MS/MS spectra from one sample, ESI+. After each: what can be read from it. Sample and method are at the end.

{"title": "F1", "pepmass": 500.2695, "charge": "1+", "msms": [[81.0708, 4, "C6H9+"], [95.0863, 8, "C7H11+"], [107.0860, 4], [109.0657, 3], [109.1020, 3], [121.1016, 4], [123.0805, 3], [126.0224, 100, "C2H8NO3S+"], [133.1016, 3], [135.1170, 4], [157.1006, 3], [159.1177, 4, "C12H15+"], [199.1488, 4], [201.1293, 3], [251.1820, 4], [269.2276, 3], [279.1775, 7], [279.2113, 10], [293.2265, 11, "C22H29+"], [297.1896, 6, "C17H29O2S+"], [297.2221, 15, "C21H29O+"], [303.2116, 8, "C23H27+"], [311.2376, 15, "C22H31O+"], [321.2234, 32, "C23H29O+"], [339.1955, 3], [339.2320, 35, "C23H31O2+"], [357.2431, 19, "C23H33O3+"], [482.2606, 3]]}
-> Ion C25H42NO7S+, likely [M+H]+ of C25H41NO7S; structure open. Likely class: Steroids and steroid derivatives. Retention 1053 s.
Candidates for C25H41NO7S [M+H]+, with the chance of each: CC(CC(=O)NCCS(=O)(=O)O)C1CCC2C3C(O)C(O)C4CC(=O)CCC4(C)C3CCC12C (in silico) 0.13 | CC(CC(=O)NCCS(=O)(=O)O)C1CCC2C3CC(=O)C4(O)CC(O)CCC4(C)C3CCC12C (in silico) 0.03 | not listed 0.84

{"title": "F2", "pepmass": 231.1961, "charge": "1+", "msms": [[55.0551, 3], [57.0708, 4], [69.0346, 2], [69.0709, 17, "C5H9+"], [81.0707, 3], [83.0498, 3], [93.0706, 3], [95.0864, 5, "C7H11+"], [97.0656, 11, "C6H9O+"], [97.1019, 82, "C7H13+"], [99.0811, 4], [111.1174, 56, "C8H15+"], [121.1016, 9, "C9H13+"], [139.1122, 100], [157.1228, 100, "C9H17O2+"], [175.1335, 5, "C9H19O3+"]]}
-> Ion C13H27O3+, likely [M+H]+ of C13H26O3; structure open. Retention 1058 s.

{"title": "F3", "pepmass": 301.1417, "msms": [[57.0708, 9, "C4H9+"], [67.0553, 6, "C5H7+"], [69.0709, 10, "C5H9+"], [81.0707, 35, "C6H9+"], [83.0865, 11, "C6H11+"], [89.0605, 100], [90.0640, 8], [93.0707, 10, "C7H9+"], [95.0863, 31, "C7H11+"], [97.0653, 21, "C6H9O+"], [97.1018, 11, "C7H13+"], [107.0859, 8, "C8H11+"], [109.1018, 23, "C8H13+"], [111.0813, 8, "C7H11O+"], [111.1166, 7, "C8H15+"], [121.1020, 12, "C9H13+"], [123.1171, 8, "C9H15+"], [133.0865, 52], [134.0894, 8], [135.1178, 13, "C10H15+"], [159.1176, 6, "C12H15+"], [171.0060, 7], [177.1130, 9], [189.0174, 11, "C8H6NaO4+"], [283.1761, 8], [283.2644, 9], [284.1795, 10], [301.1441, 7, "precursor"]]}
-> Ion C16H22NaO4+, likely [M+Na]+ of C16H22O4; structure open. Another ion of the same compound would help confirm this. Retention 1064 s.

{"title": "F4", "pepmass": 353.0336, "msms": [[81.0708, 16], [93.0705, 7, "C7H9+"], [95.0863, 22], [97.0655, 7], [99.0448, 16, "C5H7O2+"], [109.1020, 17], [111.0448, 34, "C6H7O2+"], [115.0759, 6], [119.0867, 8], [121.1017, 10], [123.0808, 33], [123.1172, 7], [126.0228, 6], [137.0967, 7], [139.1123, 8], [157.1013, 19, "C12H13+"], [159.1169, 8], [163.0394, 40, "C9H7O3+"], [215.0007, 32], [253.1589, 7], [254.0585, 24, "C15H10O4+•"], [261.0220, 8, "C13H9O4S+"], [273.0770, 100, "C15H13O5+"], [299.2017, 7], [307.0273, 8, "C14H11O6S+"], [317.2152, 8], [335.0240, 55, "C15H11O7S+"], [353.0336, 8, "precursor"]]}
-> Tentative composition C15H13O8S+. Retention 1065 s.

{"title": "F5", "pepmass": 359.1900, "charge": "1+", "msms": [[55.0551, 21, "C4H7+"], [67.0552, 82, "C5H7+"], [69.0708, 29, "C5H9+"], [71.0865, 18, "C5H11+"], [79.0550, 42, "C6H7+"], [81.0707, 100, "C6H9+"], [83.0864, 34, "C6H11+"], [91.0549, 24, "C7H7+"], [93.0706, 77, "C7H9+"], [95.0862, 63, "C7H11+"], [97.0655, 22, "C6H9O+"], [97.1020, 30, "C7H13+"], [105.0703, 30, "C8H9+"], [107.0861, 68, "C8H11+"], [109.1017, 69, "C8H13+"], [119.0860, 37, "C9H11+"], [121.1017, 84, "C9H13+"], [123.0808, 23, "C8H11O+"], [123.1175, 28, "C9H15+"], [133.1017, 39, "C10H13+"], [135.1173, 85, "C10H15+"], [137.0962, 18, "C9H13O+"], [147.1169, 43, "C11H15+"], [149.1327, 45, "C11H17+"], [161.1327, 22, "C12H17+"], [175.1485, 17, "C13H19+"], [277.2176, 33, "C18H29O2+"], [293.2132, 28, "C18H29O3+"]]}
-> Tentative composition C18H31O5S+. Another ion of the same compound would help confirm this. Retention 1068 s.

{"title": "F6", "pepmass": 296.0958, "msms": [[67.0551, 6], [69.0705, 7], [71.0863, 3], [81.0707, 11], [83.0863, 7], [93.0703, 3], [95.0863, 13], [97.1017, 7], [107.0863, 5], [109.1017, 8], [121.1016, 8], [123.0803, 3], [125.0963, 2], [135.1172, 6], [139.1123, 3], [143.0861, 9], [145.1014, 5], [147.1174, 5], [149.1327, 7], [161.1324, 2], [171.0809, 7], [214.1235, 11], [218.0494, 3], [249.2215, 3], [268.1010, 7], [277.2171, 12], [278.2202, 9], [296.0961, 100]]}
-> Precursor loses CO to 268.1010, C6H6 to 218.0494. Low-mass fragments fit 149.1327 C11H17+, 147.1174 C11H15+, 145.1014 C11H13+, 143.0861 C11H11+, 135.1172 C10H15+, 121.1016 C9H13+, 109.1017 C8H13+, 107.0863 C8H11+, 97.1017 C7H13+, 95.0863 C7H11+, 93.0703 C7H9+, 83.0863 C6H11+, 81.0707 C6H9+, 71.0863 C5H11+, 69.0705 C5H9+, 67.0551 C5H7+. Retention 1078 s.

{"title": "F7", "pepmass": 511.3860, "charge": "1+", "msms": [[57.0708, 15, "C4H9+"], [71.0864, 26, "C5H11+"], [73.0657, 5, "C4H9O+"], [85.1020, 25, "C6H13+"], [89.0605, 100, "C4H9O2+"], [133.0863, 26, "C6H13O3+"], [235.9230, 4], [363.9915, 4], [413.2678, 15]]}
-> [M+H]+ of C26H54O9; a weak lead is CCCCCCCCCCOCCOCCOCCOCCOCCOCCOCCOCCO or something close to it. Likely class: Organooxygen compounds. Retention 1091 s.
Candidates for C26H54O9 [M+H]+, with the chance of each: CCCCCCCCCCOCCOCCOCCOCCOCCOCCOCCOCCO 0.36 | not listed 0.64

{"title": "F8", "pepmass": 484.3860, "charge": "1+", "msms": [[57.0709, 16, "C4H9+"], [71.0865, 23, "C5H11+"], [73.0659, 6, "C4H9O+"], [83.0865, 3], [85.1020, 27, "C6H13+"], [89.0605, 100, "C4H9O2+"], [98.9852, 4], [99.1176, 2], [117.0920, 2], [133.0864, 46, "C6H13O3+"], [177.1129, 10, "C8H17O4+"]]}
-> [M+NH4]+ of C24H50O8; a weak lead is CCCCCCCCCCOCCOCCOCCOCCOCCOCCOCCO or something close to it. Likely class: Organooxygen compounds. Retention 1091 s.
Candidates for C24H50O8 [M+NH4]+, with the chance of each: CCCCCCCCCCOCCOCCOCCOCCOCCOCCOCCO 0.67 | not listed 0.33

{"title": "F9", "pepmass": 467.3593, "charge": "1+", "msms": [[57.0708, 14, "C4H9+"], [61.0455, 2], [71.0863, 25, "C5H11+"], [73.0656, 5, "C4H9O+"], [85.1020, 25, "C6H13+"], [86.9664, 3], [87.0447, 4, "C4H7O2+"], [89.0605, 100, "C4H9O2+"], [90.0928, 2], [98.9848, 5], [121.1010, 3], [133.0863, 29, "C6H13O3+"], [277.2162, 3], [405.8337, 3], [411.7516, 3]]}
-> [M+H]+ of C24H50O8; a weak lead is CCCCCCCCCCOCCOCCOCCOCCOCCOCCOCCO or something close to it. Likely class: Organooxygen compounds. Retention 1093 s.
Candidates for C24H50O8 [M+H]+, with the chance of each: CCCCCCCCCCOCCOCCOCCOCCOCCOCCOCCO 0.34 | not listed 0.66

{"title": "F10", "pepmass": 358.1695, "charge": "1+", "msms": [[81.0706, 18, "C6H9+"], [93.0705, 20, "C7H9+"], [95.0862, 30, "C7H11+"], [97.1015, 6, "C7H13+"], [105.0703, 7, "C8H9+"], [107.0861, 11, "C8H11+"], [109.1017, 27, "C8H13+"], [111.0810, 24, "C7H11O+"], [119.0855, 6, "C9H11+"], [121.1019, 20, "C9H13+"], [123.0812, 7, "C8H11O+"], [123.1176, 7, "C9H15+"], [125.0964, 10, "C8H13O+"], [126.0224, 69, "C2H8NO3S+"], [131.0860, 8, "C10H11+"], [133.1017, 7, "C10H13+"], [135.1172, 20, "C10H15+"], [137.0970, 8, "C9H13O+"], [145.1020, 8, "C11H13+"], [147.1178, 6, "C11H15+"], [149.0966, 6, "C10H13O+"], [159.1177, 8, "C12H15+"], [161.1325, 6, "C12H17+"], [187.1485, 66, "C14H19+"], [189.1655, 7, "C14H21+"], [205.1597, 59, "C14H21O+"], [233.1544, 100, "C15H21O2+"], [358.1681, 20, "precursor"]]}
-> Tentative composition C17H28NO5S+. Retention 1101 s.

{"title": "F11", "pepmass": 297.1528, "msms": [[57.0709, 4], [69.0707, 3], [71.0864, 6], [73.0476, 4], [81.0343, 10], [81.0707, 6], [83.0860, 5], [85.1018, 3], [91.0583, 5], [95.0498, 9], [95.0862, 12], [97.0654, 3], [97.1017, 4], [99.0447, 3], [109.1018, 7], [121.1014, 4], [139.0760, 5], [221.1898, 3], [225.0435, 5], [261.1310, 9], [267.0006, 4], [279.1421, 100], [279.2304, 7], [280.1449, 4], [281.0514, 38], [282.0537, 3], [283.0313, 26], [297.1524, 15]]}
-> Precursor loses H2O to 279.1421. Low-mass fragments fit 109.1018 C8H13+, 95.0862 C7H11+, 95.0498 C6H7O+, 81.0707 C6H9+, 81.0343 C5H5O+, 71.0864 C5H11+. Retention 1110 s.

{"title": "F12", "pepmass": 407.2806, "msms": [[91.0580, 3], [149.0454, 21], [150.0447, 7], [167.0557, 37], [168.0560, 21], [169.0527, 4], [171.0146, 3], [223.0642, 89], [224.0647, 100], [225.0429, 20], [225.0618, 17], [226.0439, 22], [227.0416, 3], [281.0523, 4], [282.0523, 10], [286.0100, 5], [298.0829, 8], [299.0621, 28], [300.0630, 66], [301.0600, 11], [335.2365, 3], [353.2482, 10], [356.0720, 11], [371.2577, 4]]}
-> Ion C24H39O5+, likely [M+H]+ of C24H38O5; structure open. Much of the strong signal is not assigned to this ion. Retention 1112 s.

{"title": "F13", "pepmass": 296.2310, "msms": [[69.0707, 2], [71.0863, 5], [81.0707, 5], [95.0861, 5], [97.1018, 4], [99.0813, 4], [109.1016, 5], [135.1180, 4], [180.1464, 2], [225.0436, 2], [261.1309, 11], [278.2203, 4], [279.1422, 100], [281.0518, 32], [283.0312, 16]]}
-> Composition C18H31O3+; not identified further. The selected precursor is its M+1 isotope peak. Retention 1112 s.

{"title": "F14", "pepmass": 295.2276, "msms": [[67.0552, 33, "C5H7+"], [69.0708, 20, "C5H9+"], [71.0865, 52, "C5H11+"], [79.0552, 27, "C6H7+"], [81.0707, 46, "C6H9+"], [83.0864, 25, "C6H11+"], [91.0548, 16, "C7H7+"], [93.0706, 46, "C7H9+"], [95.0863, 44, "C7H11+"], [97.1019, 41, "C7H13+"], [99.0812, 68, "C6H11O+"], [105.0704, 27, "C8H9+"], [107.0863, 43, "C8H11+"], [109.1016, 32, "C8H13+"], [119.0861, 24, "C9H11+"], [121.1018, 42, "C9H13+"], [125.0966, 61, "C8H13O+"], [133.1015, 21, "C10H13+"], [135.1174, 50, "C10H15+"], [147.1170, 23, "C11H15+"], [149.1328, 32, "C11H17+"], [151.1122, 35, "C10H15O+"], [161.1326, 29, "C12H17+"], [163.1120, 18, "C11H15O+"], [179.1437, 50, "C12H19O+"], [189.1127, 23], [241.1954, 19, "C18H25+"], [277.2173, 100, "C18H29O2+"]]}
-> Ion C18H31O3+, likely [M+H]+ of C18H30O3; structure open. Likely class: Fatty Acyls. Retention 1114 s.

{"title": "F15", "pepmass": 395.2111, "charge": "1+", "msms": [[55.0552, 9, "C4H7+"], [67.0552, 28, "C5H7+"], [69.0709, 12, "C5H9+"], [79.0551, 9, "C6H7+"], [81.0708, 29, "C6H9+"], [83.0863, 34, "C6H11+"], [85.0659, 8, "C5H9O+"], [93.0707, 22, "C7H9+"], [95.0864, 27, "C7H11+"], [97.1018, 65, "C7H13+"], [107.0862, 37, "C8H11+"], [109.1017, 26, "C8H13+"], [121.1016, 22, "C9H13+"], [123.0812, 9, "C8H11O+"], [125.0967, 100, "C8H13O+"], [135.0808, 8, "C9H11O+"], [135.1176, 10, "C10H15+"], [147.1177, 13, "C11H15+"], [149.1328, 8, "C11H17+"], [151.1130, 10, "C10H15O+"], [153.0915, 20, "C9H13O2+"], [171.1025, 12, "C9H15O3+"], [173.1328, 9, "C13H17+"], [175.1484, 9, "C13H19+"], [189.1129, 61, "C9H17O4+"], [277.2172, 47], [279.1420, 33, "C16H23O2S+"], [297.1531, 32, "C16H25O3S+"]]}
-> Tentative composition C18H35O7S+. Another ion of the same compound would help confirm this. Retention 1114 s.

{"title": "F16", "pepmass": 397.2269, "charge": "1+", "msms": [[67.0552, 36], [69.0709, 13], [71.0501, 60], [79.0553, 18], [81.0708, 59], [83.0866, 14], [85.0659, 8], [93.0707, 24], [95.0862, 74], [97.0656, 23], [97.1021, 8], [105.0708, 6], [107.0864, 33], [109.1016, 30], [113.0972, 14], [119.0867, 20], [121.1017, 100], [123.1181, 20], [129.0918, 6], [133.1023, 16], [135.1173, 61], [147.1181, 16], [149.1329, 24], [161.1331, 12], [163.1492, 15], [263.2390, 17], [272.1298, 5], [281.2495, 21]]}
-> Low-mass fragments fit 163.1492 C12H19+, 161.1331 C12H17+, 149.1329 C11H17+, 147.1181 C11H15+, 135.1173 C10H15+, 133.1023 C10H13+, 129.0918 C7H13O2+, 123.1181 C9H15+, 121.1017 C9H13+, 119.0867 C9H11+, 113.0972 C7H13O+, 109.1016 C8H13+, 107.0864 C8H11+, 105.0708 C8H9+, 97.1021 C7H13+, 97.0656 C6H9O+, 95.0862 C7H11+, 93.0707 C7H9+, 85.0659 C5H9O+, 83.0866 C6H11+, 81.0708 C6H9+, 79.0553 C6H7+, 71.0501 C4H7O+, 69.0709 C5H9+, 67.0552 C5H7+. Retention 1119 s.

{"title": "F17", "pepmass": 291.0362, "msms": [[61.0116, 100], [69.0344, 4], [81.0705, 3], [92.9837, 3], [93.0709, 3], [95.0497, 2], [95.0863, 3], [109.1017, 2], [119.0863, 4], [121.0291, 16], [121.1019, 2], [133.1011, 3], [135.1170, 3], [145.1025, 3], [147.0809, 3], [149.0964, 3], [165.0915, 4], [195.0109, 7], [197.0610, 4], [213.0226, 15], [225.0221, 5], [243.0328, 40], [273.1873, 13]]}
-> Precursor loses CH4S to 243.0328. Candidate ion formulas, none certain: C14H12ClN2OS+, score 0.80; C11H15O5S2+, score 0.09. If right, neutral C14H11ClN2OS, [M+H]+. Under C14H12ClN2OS+: assigned ions: 243.0328 C13H8ClN2O+, 225.0221 C13H6ClN2+, 213.0226 C12H6ClN2+, 61.0116 C2H5S+. Retention 1127 s.

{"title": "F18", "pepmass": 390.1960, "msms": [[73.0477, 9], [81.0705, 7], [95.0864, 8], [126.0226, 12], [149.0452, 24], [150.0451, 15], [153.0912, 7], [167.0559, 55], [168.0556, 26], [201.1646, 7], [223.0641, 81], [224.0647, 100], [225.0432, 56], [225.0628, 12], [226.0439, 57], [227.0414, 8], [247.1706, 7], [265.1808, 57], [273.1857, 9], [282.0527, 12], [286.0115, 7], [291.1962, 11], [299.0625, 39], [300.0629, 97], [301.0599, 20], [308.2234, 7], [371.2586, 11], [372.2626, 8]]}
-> Low-mass fragments fit 95.0864 C7H11+, 81.0705 C6H9+. Retention 1130 s.

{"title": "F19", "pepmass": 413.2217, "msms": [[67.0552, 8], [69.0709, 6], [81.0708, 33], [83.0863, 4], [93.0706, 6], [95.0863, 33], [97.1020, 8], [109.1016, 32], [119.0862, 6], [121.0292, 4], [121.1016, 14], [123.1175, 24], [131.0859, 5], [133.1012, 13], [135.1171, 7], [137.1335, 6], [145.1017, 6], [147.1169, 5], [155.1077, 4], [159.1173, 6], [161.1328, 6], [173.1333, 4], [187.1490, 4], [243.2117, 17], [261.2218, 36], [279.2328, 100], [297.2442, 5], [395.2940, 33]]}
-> Low-mass fragments fit 161.1328 C12H17+, 159.1173 C12H15+, 147.1169 C11H15+, 145.1017 C11H13+, 137.1335 C10H17+, 135.1171 C10H15+, 133.1012 C10H13+, 123.1175 C9H15+, 121.1016 C9H13+, 119.0862 C9H11+, 109.1016 C8H13+, 97.1020 C7H13+, 95.0863 C7H11+, 93.0706 C7H9+, 81.0708 C6H9+, 69.0709 C5H9+, 67.0552 C5H7+. Retention 1132 s.

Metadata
Organism or sample type: Mus musculus
Acquired on: Q-Exactive
Study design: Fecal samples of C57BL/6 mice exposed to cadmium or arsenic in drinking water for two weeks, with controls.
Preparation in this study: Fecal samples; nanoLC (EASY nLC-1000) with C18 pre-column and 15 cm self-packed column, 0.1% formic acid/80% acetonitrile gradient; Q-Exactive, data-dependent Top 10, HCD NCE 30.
Run details: medium: drinking water; strain: C57BL/6; method: nanoLC Q-Exactive positive DDA; time: 2 weeks exposure; material: feces
Data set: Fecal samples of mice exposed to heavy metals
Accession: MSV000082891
